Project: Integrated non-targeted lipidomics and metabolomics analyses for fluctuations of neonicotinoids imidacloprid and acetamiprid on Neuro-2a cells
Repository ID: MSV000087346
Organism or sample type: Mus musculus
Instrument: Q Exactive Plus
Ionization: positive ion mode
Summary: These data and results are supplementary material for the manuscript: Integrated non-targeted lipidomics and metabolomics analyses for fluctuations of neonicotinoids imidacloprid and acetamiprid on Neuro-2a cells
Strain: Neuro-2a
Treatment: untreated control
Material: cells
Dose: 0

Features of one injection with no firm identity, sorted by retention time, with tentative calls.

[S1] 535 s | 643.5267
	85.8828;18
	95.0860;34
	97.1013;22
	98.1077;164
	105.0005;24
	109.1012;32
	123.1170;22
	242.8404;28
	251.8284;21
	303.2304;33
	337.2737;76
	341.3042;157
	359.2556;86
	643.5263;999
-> Composition C39H72NaO5+; not identified further.

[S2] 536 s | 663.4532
	55.0299;60
	57.0708;25
	136.0618;42
	383.1400;76
	439.2031;408 C26H32O4P+
	440.2064;67
	495.2657;999 C30H40O4P+
	496.2690;231
	551.3279;156 C34H48O4P+
	552.3303;39
-> [M+H]+ of C42H63O4P, probably Tris(2,4-di-tert-butylphenyl)phosphate, CC(C)(C)c1ccc(OP(=O)(Oc2ccc(C(C)(C)C)cc2C(C)(C)C)Oc2ccc(C(C)(C)C)cc2C(C)(C)C)c(C(C)(C)C)c1.
Candidates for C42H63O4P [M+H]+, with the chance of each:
  Tris(2,4-di-tert-butylphenyl)phosphate, CC(C)(C)c1ccc(OP(=O)(Oc2ccc(C(C)(C)C)cc2C(C)(C)C)Oc2ccc(C(C)(C)C)cc2C(C)(C)C)c(C(C)(C)C)c1 0.82
  something else 0.18

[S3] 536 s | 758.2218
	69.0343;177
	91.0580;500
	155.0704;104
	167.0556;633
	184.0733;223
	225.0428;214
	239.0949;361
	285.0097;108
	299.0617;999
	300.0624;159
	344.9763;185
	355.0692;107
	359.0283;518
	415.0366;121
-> Likely siloxane background ion.

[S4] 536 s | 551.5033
	57.0707;605 C4H9+
	71.0863;598 C5H11+
	81.0705;386 C6H9+
	83.0862;352 C6H11+
	85.1018;553 C6H13+
	95.0861;673 C7H11+
	97.1017;226 C7H13+
	109.1016;402 C8H13+
	123.1172;200
	327.0779;295
	383.1407;794
	439.2035;999
	440.2069;205
	495.2661;481
-> Composition C35H67O4+; not identified further.

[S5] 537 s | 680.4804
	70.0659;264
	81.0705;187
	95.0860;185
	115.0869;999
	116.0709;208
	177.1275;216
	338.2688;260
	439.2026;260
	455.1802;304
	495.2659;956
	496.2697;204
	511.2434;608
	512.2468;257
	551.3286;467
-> Tentative composition C42H67NO4P+. This ion alone may not settle the call.

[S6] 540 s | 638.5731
	69.0342;451 C4H5O+
	74.0971;265
	81.0704;321 C6H9+
	83.0861;198 C6H11+
	95.0860;370 C7H11+
	109.1014;260 C8H13+
	115.0868;213
	123.1170;217
	155.0703;326 C8H11O3+
	310.3100;999
	311.3171;206
	337.2736;268 C21H37O3+
	341.3050;424 C21H41O3+
	353.3527;213
-> Composition C39H76NO5+; not identified further. This scan alone may not settle the call.

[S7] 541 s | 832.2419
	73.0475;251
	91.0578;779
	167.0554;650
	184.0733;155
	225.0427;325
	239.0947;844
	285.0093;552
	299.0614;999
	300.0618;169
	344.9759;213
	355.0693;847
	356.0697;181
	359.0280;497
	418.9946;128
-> Likely siloxane background ion.

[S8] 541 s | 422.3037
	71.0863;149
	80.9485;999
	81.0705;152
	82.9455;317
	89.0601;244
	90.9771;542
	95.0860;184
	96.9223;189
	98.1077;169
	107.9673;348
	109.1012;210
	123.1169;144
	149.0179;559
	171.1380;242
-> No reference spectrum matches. No formula scored well. By mass alone: 109.1012 C8H13+, 95.0860 C7H11+, 89.0601 C4H9O2+, 81.0705 C6H9+, 71.0863 C5H11+. Possible markers: 89.0601 (polyethylene glycol unit).

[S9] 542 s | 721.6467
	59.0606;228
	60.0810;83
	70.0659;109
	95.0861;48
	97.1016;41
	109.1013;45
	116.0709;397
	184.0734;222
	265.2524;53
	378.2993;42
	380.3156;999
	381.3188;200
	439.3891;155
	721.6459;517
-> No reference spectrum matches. Ranked ion formulas (unconfirmed): C44H85N2O5+ (84% of fragment height). By mass alone: 116.0709 C5H10NO2+, 70.0659 C4H8N+, 60.0810 C3H10N+, 59.0606 C2H7N2+.

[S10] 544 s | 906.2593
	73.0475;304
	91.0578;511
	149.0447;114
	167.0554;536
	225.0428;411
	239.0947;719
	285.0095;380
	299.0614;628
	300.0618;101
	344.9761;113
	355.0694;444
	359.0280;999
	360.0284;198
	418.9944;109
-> Likely siloxane background ion.

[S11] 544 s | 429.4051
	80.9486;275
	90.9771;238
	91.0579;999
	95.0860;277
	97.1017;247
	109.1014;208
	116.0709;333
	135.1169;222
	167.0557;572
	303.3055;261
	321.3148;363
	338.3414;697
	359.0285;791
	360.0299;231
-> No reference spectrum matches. No formula scored well. By mass alone: 135.1169 C10H15+, 116.0709 C5H10NO2+, 109.1014 C8H13+, 97.1017 C7H13+, 95.0860 C7H11+.

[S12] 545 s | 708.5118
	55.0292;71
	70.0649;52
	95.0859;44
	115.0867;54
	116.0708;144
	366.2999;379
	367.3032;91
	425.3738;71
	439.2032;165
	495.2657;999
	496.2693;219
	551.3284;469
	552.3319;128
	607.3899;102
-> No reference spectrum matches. No formula scored well. By mass alone: 116.0708 C5H10NO2+, 115.0867 C5H11N2O+, 70.0649 C4H8N+, 55.0292 C2H3N2+.

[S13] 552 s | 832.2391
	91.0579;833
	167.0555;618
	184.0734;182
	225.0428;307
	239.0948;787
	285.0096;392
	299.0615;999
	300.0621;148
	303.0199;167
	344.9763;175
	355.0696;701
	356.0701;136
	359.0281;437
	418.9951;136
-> Likely siloxane background ion.

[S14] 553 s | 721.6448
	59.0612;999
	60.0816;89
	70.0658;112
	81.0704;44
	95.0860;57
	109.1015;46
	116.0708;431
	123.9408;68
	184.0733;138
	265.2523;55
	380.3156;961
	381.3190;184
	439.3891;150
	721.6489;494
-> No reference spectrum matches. Ranked ion formulas (unconfirmed): C44H85N2O5+ (90% of fragment height). By mass alone: 116.0708 C5H10NO2+, 95.0860 C7H11+, 70.0658 C4H8N+, 60.0816 C3H10N+, 59.0612 C2H7N2+.

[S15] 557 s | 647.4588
	57.0708;115 C4H9+
	71.9406;54
	133.1013;31 C10H13+
	147.1167;151 C11H15+
	189.1635;77 C14H21+
	291.1144;115 C16H20O3P+
	347.1768;323 C20H28O3P+
	348.1805;44
	385.2290;102
	403.2410;31 C24H36O3P+
	441.2916;467
	442.2953;90
	591.3950;109
	647.4583;999 C42H64O3P+ precursor
-> [M+H]+ of C42H63O3P; best candidate, uncertain: Irgafos 168, CC(C)(C)c1ccc(OP(Oc2ccc(C(C)(C)C)cc2C(C)(C)C)Oc2ccc(C(C)(C)C)cc2C(C)(C)C)c(C(C)(C)C)c1.
Candidates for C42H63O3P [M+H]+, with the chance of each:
  Irgafos 168, CC(C)(C)c1ccc(OP(Oc2ccc(C(C)(C)C)cc2C(C)(C)C)Oc2ccc(C(C)(C)C)cc2C(C)(C)C)c(C(C)(C)C)c1 0.52
  tris(3,5-ditert-butylphenyl) phosphite, CC(C)(C)c1cc(OP(Oc2cc(C(C)(C)C)cc(C(C)(C)C)c2)Oc2cc(C(C)(C)C)cc(C(C)(C)C)c2)cc(C(C)(C)C)c1 0.04
  something else 0.44

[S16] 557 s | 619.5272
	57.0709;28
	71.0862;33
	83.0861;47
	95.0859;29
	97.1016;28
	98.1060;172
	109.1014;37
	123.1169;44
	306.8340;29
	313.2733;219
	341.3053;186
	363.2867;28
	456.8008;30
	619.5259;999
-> Composition C37H72NaO5+; not identified further.

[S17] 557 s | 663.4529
	55.0299;57
	57.0708;33
	136.0618;30
	383.1400;70
	439.2032;404 C26H32O4P+
	440.2066;75
	495.2657;999 C30H40O4P+
	496.2690;204
	551.3282;135 C34H48O4P+
	552.3298;38
-> [M+H]+ of C42H63O4P, probably Tris(2,4-di-tert-butylphenyl)phosphate, CC(C)(C)c1ccc(OP(=O)(Oc2ccc(C(C)(C)C)cc2C(C)(C)C)Oc2ccc(C(C)(C)C)cc2C(C)(C)C)c(C(C)(C)C)c1.
Candidates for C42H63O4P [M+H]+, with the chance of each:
  Tris(2,4-di-tert-butylphenyl)phosphate, CC(C)(C)c1ccc(OP(=O)(Oc2ccc(C(C)(C)C)cc2C(C)(C)C)Oc2ccc(C(C)(C)C)cc2C(C)(C)C)c(C(C)(C)C)c1 0.81
  something else 0.19

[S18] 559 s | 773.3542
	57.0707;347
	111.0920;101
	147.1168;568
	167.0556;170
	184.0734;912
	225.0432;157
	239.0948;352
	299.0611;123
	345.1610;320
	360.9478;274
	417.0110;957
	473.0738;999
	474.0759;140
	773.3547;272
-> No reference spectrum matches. No formula scored well. By mass alone: 147.1168 C11H15+, 111.0920 C6H11N2+, 57.0707 C4H9+.

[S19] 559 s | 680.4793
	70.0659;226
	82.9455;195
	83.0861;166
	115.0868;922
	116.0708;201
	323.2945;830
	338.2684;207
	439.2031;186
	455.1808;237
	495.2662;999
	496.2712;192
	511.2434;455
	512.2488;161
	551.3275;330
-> Tentative composition C42H67NO4P+. This ion alone may not settle the call.

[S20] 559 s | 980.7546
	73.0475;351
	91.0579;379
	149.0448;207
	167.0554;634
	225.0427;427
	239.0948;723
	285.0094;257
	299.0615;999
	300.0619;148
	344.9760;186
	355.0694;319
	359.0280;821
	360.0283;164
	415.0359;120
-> Likely siloxane background ion.

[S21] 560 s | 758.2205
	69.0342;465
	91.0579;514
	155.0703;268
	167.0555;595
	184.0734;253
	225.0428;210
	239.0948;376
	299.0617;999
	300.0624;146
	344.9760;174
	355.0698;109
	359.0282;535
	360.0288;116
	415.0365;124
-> Likely siloxane background ion.

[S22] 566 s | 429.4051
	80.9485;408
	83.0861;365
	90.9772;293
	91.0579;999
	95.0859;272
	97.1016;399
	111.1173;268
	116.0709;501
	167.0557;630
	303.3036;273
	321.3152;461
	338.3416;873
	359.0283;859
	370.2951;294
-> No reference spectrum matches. No formula scored well. By mass alone: 116.0709 C5H10NO2+, 111.1173 C8H15+, 97.1016 C7H13+, 95.0859 C7H11+, 83.0861 C6H11+.

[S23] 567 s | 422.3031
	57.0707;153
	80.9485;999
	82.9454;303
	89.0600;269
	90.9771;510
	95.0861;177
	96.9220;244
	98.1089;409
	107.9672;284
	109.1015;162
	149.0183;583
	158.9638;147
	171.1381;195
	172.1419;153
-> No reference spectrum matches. No formula scored well. By mass alone: 109.1015 C8H13+, 95.0861 C7H11+, 89.0600 C4H9O2+, 57.0707 C4H9+. Possible markers: 89.0600 (polyethylene glycol unit).

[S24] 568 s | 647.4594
	57.0707;129 C4H9+
	71.9406;53
	147.1169;150 C11H15+
	189.1640;78 C14H21+
	291.1143;123 C16H20O3P+
	347.1768;314 C20H28O3P+
	348.1796;46
	385.2288;86
	403.2403;49 C24H36O3P+
	441.2916;487
	442.2947;96
	591.3960;110 C38H56O3P+ loss of C4H8
	592.4022;35
	647.4586;999 C42H64O3P+ precursor
-> [M+H]+ of C42H63O3P; best candidate, uncertain: Irgafos 168, CC(C)(C)c1ccc(OP(Oc2ccc(C(C)(C)C)cc2C(C)(C)C)Oc2ccc(C(C)(C)C)cc2C(C)(C)C)c(C(C)(C)C)c1. Likely class: Benzene and substituted derivatives.
Candidates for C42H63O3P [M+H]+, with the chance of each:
  Irgafos 168, CC(C)(C)c1ccc(OP(Oc2ccc(C(C)(C)C)cc2C(C)(C)C)Oc2ccc(C(C)(C)C)cc2C(C)(C)C)c(C(C)(C)C)c1 0.60
  tris(3,5-ditert-butylphenyl) phosphite, CC(C)(C)c1cc(OP(Oc2cc(C(C)(C)C)cc(C(C)(C)C)c2)Oc2cc(C(C)(C)C)cc(C(C)(C)C)c2)cc(C(C)(C)C)c1 0.07
  something else 0.33

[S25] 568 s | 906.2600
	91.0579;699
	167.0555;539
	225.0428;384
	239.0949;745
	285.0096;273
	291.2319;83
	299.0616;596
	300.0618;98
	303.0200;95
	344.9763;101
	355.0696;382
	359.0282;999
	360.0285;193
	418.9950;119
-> Likely siloxane background ion.

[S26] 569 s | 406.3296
	80.9484;27
	98.1071;40
	149.0183;31
	360.3234;999 C22H43NNaO+ loss of CH2O2
	361.3264;203
	406.3294;217 C23H45NNaO3+ precursor
-> Ion C23H45NNaO3+, likely [M+Na]+ of C23H45NO3; structure open. This ion alone may not settle the call.

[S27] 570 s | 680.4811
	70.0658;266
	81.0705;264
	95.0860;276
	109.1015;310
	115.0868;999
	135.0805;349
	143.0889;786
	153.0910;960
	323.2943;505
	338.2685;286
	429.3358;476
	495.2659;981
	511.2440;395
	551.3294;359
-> Tentative composition C42H67NO4P+. This ion alone may not settle the call.

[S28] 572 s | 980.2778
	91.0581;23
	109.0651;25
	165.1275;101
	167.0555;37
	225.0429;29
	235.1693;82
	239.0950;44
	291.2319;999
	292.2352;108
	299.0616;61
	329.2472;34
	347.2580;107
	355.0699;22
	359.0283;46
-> Likely siloxane background ion. This scan alone may not settle the call.

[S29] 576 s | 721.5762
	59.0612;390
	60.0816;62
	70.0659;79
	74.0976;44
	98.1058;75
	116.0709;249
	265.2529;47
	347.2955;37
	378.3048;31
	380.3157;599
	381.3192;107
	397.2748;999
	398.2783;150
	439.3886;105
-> Tentative composition C42H82NaO5S+. This ion alone may not settle the call.
